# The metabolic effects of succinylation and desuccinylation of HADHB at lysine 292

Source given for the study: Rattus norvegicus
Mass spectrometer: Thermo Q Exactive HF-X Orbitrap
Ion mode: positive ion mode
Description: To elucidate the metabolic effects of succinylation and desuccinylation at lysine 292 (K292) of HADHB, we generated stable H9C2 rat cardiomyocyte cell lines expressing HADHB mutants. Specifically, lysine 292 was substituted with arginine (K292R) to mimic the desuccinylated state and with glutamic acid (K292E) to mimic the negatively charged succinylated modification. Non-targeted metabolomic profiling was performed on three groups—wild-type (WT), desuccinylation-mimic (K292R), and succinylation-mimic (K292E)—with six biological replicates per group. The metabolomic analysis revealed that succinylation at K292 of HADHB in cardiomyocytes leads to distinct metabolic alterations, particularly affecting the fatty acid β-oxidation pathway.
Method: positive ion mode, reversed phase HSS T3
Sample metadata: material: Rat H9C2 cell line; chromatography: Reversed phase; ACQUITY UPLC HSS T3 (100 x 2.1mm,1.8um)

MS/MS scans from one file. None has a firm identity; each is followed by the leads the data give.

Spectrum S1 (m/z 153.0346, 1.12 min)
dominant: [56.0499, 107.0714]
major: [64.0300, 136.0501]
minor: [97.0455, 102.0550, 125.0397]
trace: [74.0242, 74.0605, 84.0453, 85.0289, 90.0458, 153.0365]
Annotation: Ion formula probably C8H6FO2+. This scan alone may not settle the call. Some main peaks are unassigned, so the spectrum may be mixed.

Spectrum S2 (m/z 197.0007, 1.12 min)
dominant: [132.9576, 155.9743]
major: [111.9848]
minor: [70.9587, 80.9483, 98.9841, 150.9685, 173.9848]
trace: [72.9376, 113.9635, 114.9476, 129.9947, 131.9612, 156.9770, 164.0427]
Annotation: Reads as inorganic or metal-containing ion. Confidence 0.80.

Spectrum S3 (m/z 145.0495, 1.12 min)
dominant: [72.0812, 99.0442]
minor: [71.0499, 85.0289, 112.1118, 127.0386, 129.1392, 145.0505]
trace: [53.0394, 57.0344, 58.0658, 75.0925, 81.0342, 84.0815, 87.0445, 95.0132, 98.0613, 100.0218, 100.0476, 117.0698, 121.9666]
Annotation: The ion is C6H9O4+.

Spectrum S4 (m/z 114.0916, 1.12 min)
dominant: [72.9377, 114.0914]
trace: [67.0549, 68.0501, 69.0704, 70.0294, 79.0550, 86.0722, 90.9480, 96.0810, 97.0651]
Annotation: Ion formula probably C6H12NO+.

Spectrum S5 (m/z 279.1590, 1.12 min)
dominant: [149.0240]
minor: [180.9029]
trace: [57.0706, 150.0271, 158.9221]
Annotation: Tentatively Dibutyl phthalate, CCCCOC(=O)c1ccccc1C(=O)OCCCC or a related isomer (C16H22O4, [M+H]+). Class: Benzene and substituted derivatives. Confidence 0.67.
Fragment ions: 57.0706 C4H9+; 149.0240 C8H5O3+ (C8H18O lost)
Ranked candidates for C16H22O4 [M+H]+: 67% Dibutyl phthalate, CCCCOC(=O)c1ccccc1C(=O)OCCCC; 9% Diisobutyl phthalate, CC(C)COC(=O)c1ccccc1C(=O)OCC(C)C; 24% not listed

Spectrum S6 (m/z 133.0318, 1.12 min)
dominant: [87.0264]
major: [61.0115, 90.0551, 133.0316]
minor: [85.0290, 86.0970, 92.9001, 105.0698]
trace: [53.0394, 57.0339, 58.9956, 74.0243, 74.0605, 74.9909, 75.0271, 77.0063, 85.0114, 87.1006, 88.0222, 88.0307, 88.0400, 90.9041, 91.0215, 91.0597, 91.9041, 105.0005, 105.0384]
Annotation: Neutral losses: CH2O2 to 87.0264, CH4S to 85.0290. Fragments with one fitting formula: 85.0290 C4H5O2+.

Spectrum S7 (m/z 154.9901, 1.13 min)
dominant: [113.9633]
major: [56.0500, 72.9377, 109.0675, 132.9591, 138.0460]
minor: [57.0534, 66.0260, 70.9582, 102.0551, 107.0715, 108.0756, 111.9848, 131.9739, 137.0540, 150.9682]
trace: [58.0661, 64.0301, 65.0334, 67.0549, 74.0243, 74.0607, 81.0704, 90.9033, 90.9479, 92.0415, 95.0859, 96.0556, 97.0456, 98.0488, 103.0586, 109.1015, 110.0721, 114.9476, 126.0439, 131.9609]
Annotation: Reads as inorganic or metal-containing ion. This scan alone may not settle the call. Confidence 0.78.

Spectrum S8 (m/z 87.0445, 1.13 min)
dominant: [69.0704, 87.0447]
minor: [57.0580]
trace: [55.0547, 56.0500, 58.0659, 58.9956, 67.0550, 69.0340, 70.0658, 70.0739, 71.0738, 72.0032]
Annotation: Not annotated.

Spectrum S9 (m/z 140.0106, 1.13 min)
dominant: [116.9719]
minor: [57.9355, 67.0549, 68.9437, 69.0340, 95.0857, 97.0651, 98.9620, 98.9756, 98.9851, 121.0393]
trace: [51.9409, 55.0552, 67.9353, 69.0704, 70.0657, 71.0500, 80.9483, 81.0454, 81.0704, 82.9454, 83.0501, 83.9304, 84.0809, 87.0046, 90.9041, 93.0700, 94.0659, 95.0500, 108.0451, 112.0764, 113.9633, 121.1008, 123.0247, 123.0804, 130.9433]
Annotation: Reads as inorganic or metal-containing ion. This scan alone may not settle the call. Confidence 0.78.

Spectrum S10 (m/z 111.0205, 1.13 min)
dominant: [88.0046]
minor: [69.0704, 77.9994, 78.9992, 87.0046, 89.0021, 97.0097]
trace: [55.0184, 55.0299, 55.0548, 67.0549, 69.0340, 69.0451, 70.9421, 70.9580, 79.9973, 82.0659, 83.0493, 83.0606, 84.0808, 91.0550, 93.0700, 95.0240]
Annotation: Unassigned.

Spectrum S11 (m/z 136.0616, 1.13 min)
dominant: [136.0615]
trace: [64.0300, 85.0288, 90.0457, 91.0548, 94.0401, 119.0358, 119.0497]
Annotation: The ion is C5H6N5+.

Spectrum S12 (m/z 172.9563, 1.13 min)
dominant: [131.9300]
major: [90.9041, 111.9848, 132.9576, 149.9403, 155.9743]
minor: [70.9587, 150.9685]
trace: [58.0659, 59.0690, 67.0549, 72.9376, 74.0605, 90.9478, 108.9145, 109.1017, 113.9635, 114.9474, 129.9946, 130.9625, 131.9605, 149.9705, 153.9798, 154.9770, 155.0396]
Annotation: Reads as inorganic or metal-containing ion. Confidence 0.80.

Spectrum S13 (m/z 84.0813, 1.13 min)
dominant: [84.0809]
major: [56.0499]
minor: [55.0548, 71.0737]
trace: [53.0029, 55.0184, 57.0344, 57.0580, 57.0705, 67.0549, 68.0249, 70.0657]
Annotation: Ion C5H10N+, likely [M+H]+ of C5H9N; structure open. Confidence 0.86.
Fragment ions: 55.0548 C4H7+ (CH3N lost); 56.0499 C3H6N+ (C2H4 lost); 57.0705 C4H9+ (HCN lost); 67.0549 C5H7+ (NH3 lost); 70.0657 C4H8N+ (CH2 lost); 84.0809 C5H10N+ (precursor)

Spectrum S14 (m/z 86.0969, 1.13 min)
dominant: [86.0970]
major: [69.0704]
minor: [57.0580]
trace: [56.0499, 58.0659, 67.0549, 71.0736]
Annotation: Neutral losses: NH3 to 69.0704. Fragments with one fitting formula: 69.0704 C5H9+, 56.0499 C3H6N+.

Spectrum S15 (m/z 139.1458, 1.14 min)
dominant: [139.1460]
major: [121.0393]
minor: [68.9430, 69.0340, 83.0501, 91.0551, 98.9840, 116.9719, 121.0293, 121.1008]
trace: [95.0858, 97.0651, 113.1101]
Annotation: No confident match or formula.

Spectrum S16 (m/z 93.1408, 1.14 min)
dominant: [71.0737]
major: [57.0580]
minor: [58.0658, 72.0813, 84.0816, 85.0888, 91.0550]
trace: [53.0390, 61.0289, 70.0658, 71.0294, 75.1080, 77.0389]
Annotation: Not annotated.
